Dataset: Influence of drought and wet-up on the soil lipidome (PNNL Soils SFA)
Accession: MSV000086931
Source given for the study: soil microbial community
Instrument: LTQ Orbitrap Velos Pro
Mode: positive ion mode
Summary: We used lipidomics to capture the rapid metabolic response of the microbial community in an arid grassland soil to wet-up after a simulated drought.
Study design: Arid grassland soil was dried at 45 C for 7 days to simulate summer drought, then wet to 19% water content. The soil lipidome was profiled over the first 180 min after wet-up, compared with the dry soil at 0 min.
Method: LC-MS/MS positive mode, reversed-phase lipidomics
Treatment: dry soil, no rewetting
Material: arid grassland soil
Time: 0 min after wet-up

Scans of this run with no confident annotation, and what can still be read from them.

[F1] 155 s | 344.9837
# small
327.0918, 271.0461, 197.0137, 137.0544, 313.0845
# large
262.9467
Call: Ranked ion formulas (unconfirmed): C11H9N2O7S2+ (39% of fragment height). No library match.

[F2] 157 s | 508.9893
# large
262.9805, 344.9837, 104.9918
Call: Reads as inorganic or metal-containing ion. (p = 0.80)

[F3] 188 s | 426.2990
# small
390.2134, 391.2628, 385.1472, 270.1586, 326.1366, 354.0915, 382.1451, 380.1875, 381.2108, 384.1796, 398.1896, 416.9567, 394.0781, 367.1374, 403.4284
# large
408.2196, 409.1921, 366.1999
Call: Best ion formula, uncertain: C27H40NO3+. Some main peaks are unassigned, so the spectrum may be mixed.

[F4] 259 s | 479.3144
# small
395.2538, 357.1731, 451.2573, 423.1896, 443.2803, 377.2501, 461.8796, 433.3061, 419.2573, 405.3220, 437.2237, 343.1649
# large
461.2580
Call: Best ion formula, uncertain: C31H43O4+. Another ion of the same compound would help confirm this. Some main peaks are unassigned, so the spectrum may be mixed.

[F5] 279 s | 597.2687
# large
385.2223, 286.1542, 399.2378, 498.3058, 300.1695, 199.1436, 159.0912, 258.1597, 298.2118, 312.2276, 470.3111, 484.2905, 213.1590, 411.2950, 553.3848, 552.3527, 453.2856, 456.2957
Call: By mass alone: 159.0912 C10H11N2+. Possible markers: 159.0912 (tryptophan immonium). No formula scored well. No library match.

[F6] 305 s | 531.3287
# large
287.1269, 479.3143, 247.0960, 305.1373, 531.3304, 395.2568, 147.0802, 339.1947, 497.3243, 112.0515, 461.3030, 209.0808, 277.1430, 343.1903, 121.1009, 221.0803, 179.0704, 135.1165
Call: Best ion formula, uncertain: C31H47O7+. (p = 0.53).
Peak assignments: 121.1009 C9H13+; 135.1165 C10H15+; 147.0802 C10H11O+; 179.0704 C10H11O3+; 209.0808 C11H13O4+; 221.0803 C12H13O4+; 247.0960 C14H15O4+; 277.1430 C16H21O4+; 287.1269 C17H19O4+; 305.1373 C17H21O5+; 339.1947 C22H27O3+ loss of C9H20O4; 343.1903 C21H27O4+ loss of C10H20O3; 395.2568 C26H35O3+ loss of C5H12O4; 531.3304 C31H47O7+ precursor

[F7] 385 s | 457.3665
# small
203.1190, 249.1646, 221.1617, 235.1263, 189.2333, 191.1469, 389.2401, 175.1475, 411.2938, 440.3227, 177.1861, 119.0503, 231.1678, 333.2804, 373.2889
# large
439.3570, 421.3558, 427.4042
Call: Likely formula C30H48O3 ([M+H]+, ion C30H49O3+). (p = 0.71).
Peak assignments: 175.1475 C13H19+; 439.3570 C30H47O2+ loss of H2O

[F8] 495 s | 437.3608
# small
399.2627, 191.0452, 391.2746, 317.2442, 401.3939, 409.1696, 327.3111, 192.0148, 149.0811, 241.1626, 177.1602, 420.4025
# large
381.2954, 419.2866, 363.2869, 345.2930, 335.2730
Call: Best ion formula, uncertain: C27H49O4+. Another ion of the same compound would help confirm this. Some main peaks are unassigned, so the spectrum may be mixed.
